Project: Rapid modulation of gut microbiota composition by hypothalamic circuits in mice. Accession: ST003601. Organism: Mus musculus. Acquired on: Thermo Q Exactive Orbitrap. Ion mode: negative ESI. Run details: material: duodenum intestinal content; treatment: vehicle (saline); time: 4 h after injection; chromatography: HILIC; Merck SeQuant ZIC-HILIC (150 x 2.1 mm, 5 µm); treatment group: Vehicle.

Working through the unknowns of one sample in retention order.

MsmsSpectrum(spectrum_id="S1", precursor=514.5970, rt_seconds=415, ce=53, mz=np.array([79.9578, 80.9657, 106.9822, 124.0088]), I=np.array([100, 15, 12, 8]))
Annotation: Likely inorganic or metal-containing ion. Estimated probability 0.80. The spectrum may be mixed.

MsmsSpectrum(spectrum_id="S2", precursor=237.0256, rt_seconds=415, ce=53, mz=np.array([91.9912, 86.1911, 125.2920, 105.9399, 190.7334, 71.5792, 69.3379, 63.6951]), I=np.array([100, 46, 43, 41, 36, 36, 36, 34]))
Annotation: Best ion formula, uncertain: C7H9O9-. Another ion of the same compound would help confirm this. Some main peaks are unassigned, so the spectrum may be mixed.

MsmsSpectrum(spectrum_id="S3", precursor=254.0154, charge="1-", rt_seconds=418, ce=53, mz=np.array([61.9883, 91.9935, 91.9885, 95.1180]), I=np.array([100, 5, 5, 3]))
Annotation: Ranked ion formulas (unconfirmed): C7H12NO5S2- (score 0.13, explains 58%). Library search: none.

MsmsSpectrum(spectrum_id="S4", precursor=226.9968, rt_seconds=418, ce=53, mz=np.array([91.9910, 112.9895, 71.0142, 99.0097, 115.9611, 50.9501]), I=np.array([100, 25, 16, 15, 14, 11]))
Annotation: Low-mass fragments fit 71.0142 C3H3O2-. Ranked ion formulas (unconfirmed): C6H8ClO7- (score 0.09, explains 47%). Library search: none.

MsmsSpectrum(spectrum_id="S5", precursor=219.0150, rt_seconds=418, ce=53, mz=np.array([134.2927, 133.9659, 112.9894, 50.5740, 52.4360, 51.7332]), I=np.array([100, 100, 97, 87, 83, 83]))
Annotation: Best ion formula, uncertain: C7H7O8-. Another ion of the same compound would help confirm this. Some main peaks are unassigned, so the spectrum may be mixed.

MsmsSpectrum(spectrum_id="S6", precursor=228.9945, charge="1-", rt_seconds=421, ce=53, mz=np.array([68.9959, 112.9871, 182.9897]), I=np.array([100, 28, 8]), ion=["CF3-", "", "C3HF6O2- (loss of CH2O2)"])
Annotation: Best ion formula, uncertain: C4H3F6O4-. Estimated probability 0.84.

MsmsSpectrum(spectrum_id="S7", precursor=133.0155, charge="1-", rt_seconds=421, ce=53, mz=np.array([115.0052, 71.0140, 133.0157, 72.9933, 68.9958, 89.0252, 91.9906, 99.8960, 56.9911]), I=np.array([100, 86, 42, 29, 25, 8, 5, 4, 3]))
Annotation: Best ion formula, uncertain: C5HN4O-. This scan alone may not settle the call.

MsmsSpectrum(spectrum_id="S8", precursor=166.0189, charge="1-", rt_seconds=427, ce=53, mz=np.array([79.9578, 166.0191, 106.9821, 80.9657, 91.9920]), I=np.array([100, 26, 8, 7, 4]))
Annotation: Likely inorganic or metal-containing ion. Estimated probability 0.80.

MsmsSpectrum(spectrum_id="S9", precursor=219.0151, charge="1-", rt_seconds=428, ce=53, mz=np.array([59.0138, 89.0253, 71.0139, 72.9931, 173.2055, 143.9802, 50.0046]), I=np.array([100, 16, 14, 12, 9, 8, 7]), ion=["C2H3O2-", "C3H5O3-", "C3H3O2-", "C2HO3-", "", "", ""])
Annotation: Best ion formula, uncertain: C7H7O8-. Another ion of the same compound would help confirm this. Estimated probability 0.55.

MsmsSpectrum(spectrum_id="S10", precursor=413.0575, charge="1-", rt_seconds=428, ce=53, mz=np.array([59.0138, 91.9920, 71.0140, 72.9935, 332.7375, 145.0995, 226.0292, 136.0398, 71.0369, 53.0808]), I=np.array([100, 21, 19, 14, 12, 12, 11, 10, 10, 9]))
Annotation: Low-mass fragments fit 72.9935 C2HO3-, 71.0140 C3H3O2-, 59.0138 C2H3O2-. Formula: undetermined. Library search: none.

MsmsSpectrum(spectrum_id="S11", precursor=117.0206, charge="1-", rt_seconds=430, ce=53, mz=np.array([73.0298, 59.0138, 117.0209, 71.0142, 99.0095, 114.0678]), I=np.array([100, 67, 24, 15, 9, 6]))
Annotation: Neutral losses: CO2 to 73.0298, CH2O2 to 71.0142. Low-mass fragments fit 73.0298 C3H5O2-, 71.0142 C3H3O2-, 59.0138 C2H3O2-. Formula: undetermined. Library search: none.

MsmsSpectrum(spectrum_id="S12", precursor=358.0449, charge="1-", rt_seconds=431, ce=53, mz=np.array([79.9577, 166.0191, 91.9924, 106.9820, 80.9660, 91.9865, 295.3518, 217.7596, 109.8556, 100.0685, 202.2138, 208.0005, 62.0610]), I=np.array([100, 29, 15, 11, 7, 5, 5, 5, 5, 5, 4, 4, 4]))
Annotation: Likely inorganic or metal-containing ion. Estimated probability 0.80.

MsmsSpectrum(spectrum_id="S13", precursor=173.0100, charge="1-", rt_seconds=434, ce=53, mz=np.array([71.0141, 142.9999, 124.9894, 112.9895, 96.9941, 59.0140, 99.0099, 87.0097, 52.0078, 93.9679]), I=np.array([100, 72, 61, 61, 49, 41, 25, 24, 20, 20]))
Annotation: Neutral losses: CH2O to 142.9999, C2H4O2 to 112.9895, C2H2O3 to 99.0099, C3H2O3 to 87.0097. Low-mass fragments fit 71.0141 C3H3O2-, 59.0140 C2H3O2-. Formula: undetermined. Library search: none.

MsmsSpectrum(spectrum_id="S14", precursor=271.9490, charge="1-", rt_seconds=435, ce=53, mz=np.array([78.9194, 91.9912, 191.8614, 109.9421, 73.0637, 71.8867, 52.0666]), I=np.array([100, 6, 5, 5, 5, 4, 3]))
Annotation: Likely inorganic or metal-containing ion. Estimated probability 0.65.

MsmsSpectrum(spectrum_id="S15", precursor=267.0734, charge="1-", rt_seconds=440, ce=53, mz=np.array([135.0327, 136.0368, 92.0262, 126.0323, 108.0216, 93.0297, 127.0365, 109.0252, 65.9986, 65.0145, 93.0234, 67.0020, 127.0290, 109.0185, 66.0181]), I=np.array([100, 85, 61, 53, 41, 34, 27, 25, 18, 14, 10, 6, 5, 4, 4]), ion=["C7H5NO2-•", "", "C4H2N3-", "C6H6O3-•", "C6H4O2-•", "", "", "", "C3NO-", "C3HN2-", "", "", "", "", ""])
Annotation: [M-H]- of C10H12N4O5, probably Inosine, O=c1nc[nH]c2c1ncn2C1OC(CO)C(O)C1O. Class: Purine nucleosides. Estimated probability 0.72.
Possible structures for C10H12N4O5 [M-H]- (probability): 0.72 Inosine, O=c1nc[nH]c2c1ncn2C1OC(CO)C(O)C1O; 0.04 2-(hydroxymethyl)-5-(7H-purin-6-yloxy)oxolane-3,4-diol, OCC1OC(Oc2ncnc3nc[nH]c23)C(O)C1O; 0.24 other

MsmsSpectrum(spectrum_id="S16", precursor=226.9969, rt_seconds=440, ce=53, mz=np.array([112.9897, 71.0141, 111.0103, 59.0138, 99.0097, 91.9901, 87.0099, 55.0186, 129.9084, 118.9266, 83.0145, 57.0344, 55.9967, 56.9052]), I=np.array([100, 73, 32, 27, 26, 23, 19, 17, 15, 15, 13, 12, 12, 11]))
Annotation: Likely magnesium adduct ion: MgC8H8O4Cl-. Estimated probability 0.55.

MsmsSpectrum(spectrum_id="S17", precursor=535.1533, charge="1-", rt_seconds=441, ce=53, mz=np.array([135.0327, 92.0262, 126.0323, 108.0216, 267.0738, 65.9986, 65.0145]), I=np.array([100, 43, 43, 24, 17, 9, 6]), ion=["C7H5NO2-•", "C4H2N3-", "C6H6O3-•", "C6H4O2-•", "C10H11N4O5-", "C3NO-", "C3HN2-"])
Annotation: Best ion formula, uncertain: C20H23N8O10-. Estimated probability 0.90.
Possible structures for C10H12N4O5 [2M-H]- (probability): 0.30 Inosine, O=c1nc[nH]c2c1ncn2C1OC(CO)C(O)C1O; 0.70 other

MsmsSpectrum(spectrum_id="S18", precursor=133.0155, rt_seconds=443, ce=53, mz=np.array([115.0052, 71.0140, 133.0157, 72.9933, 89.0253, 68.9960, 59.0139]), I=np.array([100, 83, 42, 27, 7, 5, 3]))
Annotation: Best ion formula, uncertain: C5HN4O-. This scan alone may not settle the call.

MsmsSpectrum(spectrum_id="S19", precursor=228.9944, rt_seconds=443, ce=53, mz=np.array([68.9959, 112.9871, 182.9897]), I=np.array([100, 27, 8]), ion=["CF3-", "", "C3HF6O2- (loss of CH2O2)"])
Annotation: Best ion formula, uncertain: C4H3F6O4-. Estimated probability 0.84.
